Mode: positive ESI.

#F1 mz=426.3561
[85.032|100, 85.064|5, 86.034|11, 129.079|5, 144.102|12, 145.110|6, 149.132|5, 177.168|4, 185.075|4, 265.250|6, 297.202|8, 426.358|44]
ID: Ion formula C25H48NO4+; adduct and structure open. Much of the strong signal is not assigned to this ion. Retention 7.7 min.

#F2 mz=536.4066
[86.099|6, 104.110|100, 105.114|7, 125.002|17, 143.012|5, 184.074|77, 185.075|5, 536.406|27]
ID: Ion formula C28H59NO6P+; adduct and structure open. Retention 7.7 min.

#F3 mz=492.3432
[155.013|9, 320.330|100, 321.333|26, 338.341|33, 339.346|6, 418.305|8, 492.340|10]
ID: Probably LPE O-20:2, C25H50NO6P, as [M+H]+. (p = 0.88). Retention 7.7 min.
Fragment ions: 338.341 C22H44NO+ | 320.330 C22H42N+

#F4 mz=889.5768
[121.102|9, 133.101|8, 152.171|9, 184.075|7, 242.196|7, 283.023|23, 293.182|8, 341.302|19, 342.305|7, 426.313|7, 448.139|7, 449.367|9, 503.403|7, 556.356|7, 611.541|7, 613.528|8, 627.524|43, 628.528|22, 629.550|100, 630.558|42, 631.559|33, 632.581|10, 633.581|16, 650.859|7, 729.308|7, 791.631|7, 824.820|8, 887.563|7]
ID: Likely formula C47H85O13P ([M+H]+, ion C47H86O13P+). (p = 0.74). Retention 7.7 min.
Fragment ions: 449.367 C28H49O4+ | 133.101 C10H13+ | 121.102 C9H13+

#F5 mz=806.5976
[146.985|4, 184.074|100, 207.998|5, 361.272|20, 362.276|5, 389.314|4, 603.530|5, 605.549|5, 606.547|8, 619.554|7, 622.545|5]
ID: Best ion formula, uncertain: C47H85NO7P+. Retention 7.8 min.
Fragment ions: 361.272 C23H37O3+ | 146.985 C4H4O4P+

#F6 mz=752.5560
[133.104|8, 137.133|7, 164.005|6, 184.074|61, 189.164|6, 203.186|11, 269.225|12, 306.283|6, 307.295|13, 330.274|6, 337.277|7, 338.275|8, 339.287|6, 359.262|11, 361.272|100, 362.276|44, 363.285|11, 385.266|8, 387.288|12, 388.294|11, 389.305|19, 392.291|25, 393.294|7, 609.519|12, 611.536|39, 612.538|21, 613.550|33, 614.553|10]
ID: Best ion formula, uncertain: C41H80NNaO7P+. Likely class: Glycerophospholipids. This ion alone may not settle the call. (p = 0.90). Retention 7.9 min.
Fragment ions: 611.536 C39H72NaO3+ | 388.294 C19H44NNaO3P+ | 337.277 C21H37O3+ | 307.295 C19H40NaO+ | 306.283 C20H36NO+ | 137.133 C10H17+

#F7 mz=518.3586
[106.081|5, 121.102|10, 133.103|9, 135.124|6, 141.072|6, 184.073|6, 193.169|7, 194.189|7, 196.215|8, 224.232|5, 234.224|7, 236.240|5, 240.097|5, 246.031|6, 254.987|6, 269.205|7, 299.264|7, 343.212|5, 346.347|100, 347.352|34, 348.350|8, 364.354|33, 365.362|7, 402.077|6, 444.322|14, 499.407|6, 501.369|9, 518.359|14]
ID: Tentatively the lipid LPE O-22:3 (C27H52NO6P, [M+H]+). This scan alone may not settle the call. (p = 0.86). Retention 7.9 min.
Fragment ions: 518.359 C27H53NO6P+ precursor | 444.322 C24H47NO4P+ loss of C3H6O2 | 346.347 C24H44N+ | 236.240 C16H30N+ | 234.224 C16H28N+ | 141.072 C11H9+ | 133.103 C10H13+ | 121.102 C9H13+

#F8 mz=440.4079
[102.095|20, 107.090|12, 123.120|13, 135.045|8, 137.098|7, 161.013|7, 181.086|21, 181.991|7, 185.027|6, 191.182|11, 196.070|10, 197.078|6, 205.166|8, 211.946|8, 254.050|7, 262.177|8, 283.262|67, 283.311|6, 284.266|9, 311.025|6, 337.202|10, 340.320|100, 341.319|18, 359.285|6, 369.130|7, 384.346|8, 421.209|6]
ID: Best ion formula, uncertain: C27H54NO3+. This scan alone may not settle the call. (p = 0.68). Retention 7.9 min.
Fragment ions: 384.346 C23H46NO3+ loss of C4H8 | 341.319 C25H41+ loss of C2H13NO3 | 340.320 C21H42NO2+ | 283.262 C18H35O2+ | 191.182 C14H23+ | 137.098 C9H13O+

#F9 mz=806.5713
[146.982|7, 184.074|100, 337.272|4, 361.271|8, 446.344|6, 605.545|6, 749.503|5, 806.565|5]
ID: Likely formula C46H80NO8P ([M+H]+, ion C46H81NO8P+). Likely class: Glycerophospholipids. (p = 0.91). Retention 8.0 min.
Fragment ions: 806.565 C46H81NO8P+ precursor | 446.344 C24H49NO4P+ | 361.271 C23H37O3+ | 337.272 C21H37O3+

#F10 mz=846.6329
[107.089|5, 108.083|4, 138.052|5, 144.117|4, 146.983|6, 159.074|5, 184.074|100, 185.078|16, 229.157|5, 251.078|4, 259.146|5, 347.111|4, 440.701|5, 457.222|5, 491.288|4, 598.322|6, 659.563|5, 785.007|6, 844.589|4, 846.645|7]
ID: Best ion formula, uncertain: C50H89NO7P+. This scan alone may not settle the call. (p = 0.72). Retention 8.1 min.
Fragment ions: 846.645 C50H89NO7P+ precursor | 259.146 C13H24O3P+ | 146.983 C4H4O4P+

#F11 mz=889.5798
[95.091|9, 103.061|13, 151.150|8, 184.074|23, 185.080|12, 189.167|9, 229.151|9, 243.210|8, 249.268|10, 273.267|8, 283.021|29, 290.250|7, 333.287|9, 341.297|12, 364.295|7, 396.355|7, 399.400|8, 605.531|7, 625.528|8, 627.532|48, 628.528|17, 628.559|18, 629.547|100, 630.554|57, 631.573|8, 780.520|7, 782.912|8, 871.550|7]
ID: Probably PI 38:3, C47H85O13P, as [M+H]+. (p = 0.74). Retention 8.2 min.
Fragment ions: 631.573 C41H75O4+ | 625.528 C41H69O4+ | 605.531 C35H74O5P+ | 399.400 C29H51+ | 283.021 C8H12O9P+ | 243.210 C18H27+ | 189.167 C14H21+ | 185.080 C9H13O4+ | 151.150 C11H19+

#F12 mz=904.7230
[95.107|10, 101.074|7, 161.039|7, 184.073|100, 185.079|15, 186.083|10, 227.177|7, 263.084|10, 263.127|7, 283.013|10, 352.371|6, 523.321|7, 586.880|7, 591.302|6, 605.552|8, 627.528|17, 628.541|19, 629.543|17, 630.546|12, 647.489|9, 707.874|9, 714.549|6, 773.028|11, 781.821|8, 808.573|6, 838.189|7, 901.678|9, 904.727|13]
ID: Likely formula C54H98NO7P ([M+H]+, ion C54H99NO7P+). This scan alone may not settle the call. (p = 0.76). Retention 8.2 min.
Fragment ions: 904.727 C54H99NO7P+ precursor | 714.549 C40H77NO7P+ | 628.541 C37H75NO4P+ | 523.321 C29H48O6P+ | 263.127 C15H19O4+

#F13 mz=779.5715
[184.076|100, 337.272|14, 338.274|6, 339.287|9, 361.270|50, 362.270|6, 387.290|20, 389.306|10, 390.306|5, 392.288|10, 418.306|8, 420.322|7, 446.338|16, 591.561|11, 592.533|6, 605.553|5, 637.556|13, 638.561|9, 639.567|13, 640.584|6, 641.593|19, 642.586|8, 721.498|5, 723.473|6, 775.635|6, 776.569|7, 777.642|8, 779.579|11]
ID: Best ion formula, uncertain: C45H81NO7P+. The selected precursor is its M+1 isotope peak. (p = 0.52). Retention 8.2 min.

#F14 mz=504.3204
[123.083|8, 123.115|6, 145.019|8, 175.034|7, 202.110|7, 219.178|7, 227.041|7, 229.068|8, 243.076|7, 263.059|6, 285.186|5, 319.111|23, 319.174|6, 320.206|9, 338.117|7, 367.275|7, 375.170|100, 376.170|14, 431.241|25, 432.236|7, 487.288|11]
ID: Best ion formula, uncertain: C29H47NO4P+. (p = 0.66). Retention 8.3 min.
Fragment ions: 432.236 C24H35NO4P+ loss of C5H12 | 431.241 C25H36O4P+ loss of C4H11N | 376.170 C20H27NO4P+ | 375.170 C21H28O4P+ | 319.111 C17H20O4P+ | 229.068 C17H9O+ | 123.083 C8H11O+
Possible structures for C29H43O4P [M+NH4]+ (probability): CC(C)(C)c1cc2c(c(C(C)(C)C)c1)OP(=O)(O)Oc1c(cc(C(C)(C)C)cc1C(C)(C)C)C2, p=0.48 | not listed, p=0.52

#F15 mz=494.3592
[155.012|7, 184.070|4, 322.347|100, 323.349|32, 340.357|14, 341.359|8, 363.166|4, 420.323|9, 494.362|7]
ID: Tentatively the lipid LPE O-20:1 (C25H52NO6P, [M+H]+). This scan alone may not settle the call. (p = 0.66). Retention 8.3 min.
Fragment ions: 494.362 C25H53NO6P+ precursor | 420.323 C22H47NO4P+ loss of C3H6O2 | 340.357 C22H46NO+ | 322.347 C22H44N+ | 155.012 C3H8O5P+

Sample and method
Sample origin: Homo sapiens
MS platform: maXis
Study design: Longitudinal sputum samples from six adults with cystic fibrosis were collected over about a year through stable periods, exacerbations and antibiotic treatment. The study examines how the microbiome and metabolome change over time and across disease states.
Material: sputum
Clinical group: cystic fibrosis
Extract: ethyl acetate and methanol
Method: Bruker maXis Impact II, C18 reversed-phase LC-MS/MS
Project: Longitudinal CF Sputum Samples
Keywords: Cystic Fibrosis
